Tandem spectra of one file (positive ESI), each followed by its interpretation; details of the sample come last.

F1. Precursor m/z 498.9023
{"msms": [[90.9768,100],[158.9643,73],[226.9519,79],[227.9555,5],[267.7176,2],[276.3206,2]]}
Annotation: Reads as salt cluster ion (C7H3O10F6Na6+). Retention 7.2 min.

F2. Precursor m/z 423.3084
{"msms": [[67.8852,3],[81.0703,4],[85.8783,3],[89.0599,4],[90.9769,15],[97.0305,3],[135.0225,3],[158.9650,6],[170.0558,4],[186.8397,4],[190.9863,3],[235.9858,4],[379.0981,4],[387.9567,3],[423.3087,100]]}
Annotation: Fragments with one fitting formula: 89.0599 C4H9O2+, 81.0703 C6H9+. Commonly read as 89.0599 (polyethylene glycol unit), though other structures fit. Retention 7.2 min.

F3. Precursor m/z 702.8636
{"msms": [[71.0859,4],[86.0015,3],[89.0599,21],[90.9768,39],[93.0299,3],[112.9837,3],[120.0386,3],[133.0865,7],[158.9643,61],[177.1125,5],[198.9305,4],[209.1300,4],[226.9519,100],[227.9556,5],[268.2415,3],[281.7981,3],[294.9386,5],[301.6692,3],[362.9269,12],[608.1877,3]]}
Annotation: Fragments with one fitting formula: 133.0865 C6H13O3+, 89.0599 C4H9O2+. Commonly read as 89.0599 (polyethylene glycol unit), though other structures fit. Retention 7.3 min.

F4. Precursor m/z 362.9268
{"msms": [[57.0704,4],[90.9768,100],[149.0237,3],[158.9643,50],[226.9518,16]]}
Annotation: Reads as salt cluster ion (C5H5O10Na6+). Retention 7.1 min.

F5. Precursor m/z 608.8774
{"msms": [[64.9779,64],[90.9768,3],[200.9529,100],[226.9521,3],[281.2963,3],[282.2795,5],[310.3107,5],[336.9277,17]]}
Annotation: Reads as inorganic or metal-containing ion. Retention 7.2 min.

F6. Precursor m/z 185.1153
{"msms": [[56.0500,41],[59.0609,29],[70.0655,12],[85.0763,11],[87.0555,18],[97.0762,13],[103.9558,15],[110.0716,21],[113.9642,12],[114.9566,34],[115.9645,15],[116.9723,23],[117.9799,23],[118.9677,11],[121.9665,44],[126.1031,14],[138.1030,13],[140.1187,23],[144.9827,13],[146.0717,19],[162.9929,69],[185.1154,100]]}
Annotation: Fragments with one fitting formula: 140.1187 C7H14N3+, 138.1030 C7H12N3+, 126.1031 C6H12N3+, 110.0716 C5H8N3+. Commonly read as 110.0716 (histidine immonium), though other structures fit. Retention 7.2 min.

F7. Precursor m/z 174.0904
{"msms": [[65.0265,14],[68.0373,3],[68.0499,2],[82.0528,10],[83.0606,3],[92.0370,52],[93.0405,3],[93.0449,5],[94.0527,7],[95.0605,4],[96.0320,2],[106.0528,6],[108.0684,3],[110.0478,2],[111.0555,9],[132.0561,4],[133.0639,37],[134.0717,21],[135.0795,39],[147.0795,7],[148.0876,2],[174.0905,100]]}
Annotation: Mass differences fit HCN to 147.0795. Fragments with one fitting formula: 134.0717 C7H8N3+, 132.0561 C7H6N3+. Retention 7.2 min.

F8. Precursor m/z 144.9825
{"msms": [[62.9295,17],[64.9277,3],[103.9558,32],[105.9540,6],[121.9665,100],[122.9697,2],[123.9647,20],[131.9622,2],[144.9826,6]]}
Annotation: Reads as inorganic or metal-containing ion. Retention 7.1 min.

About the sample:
Instrument: maXis II
Study design: A demonstration dataset of food samples (meats, citrus, legumes, lettuces) plus NIST reference samples, analysed by LC-MS for foodomics. The runs cover different foods and no treatment design.
Run type: standard
Study: Foodomics - Workshop Dataset
Tags: Foodomics
Repository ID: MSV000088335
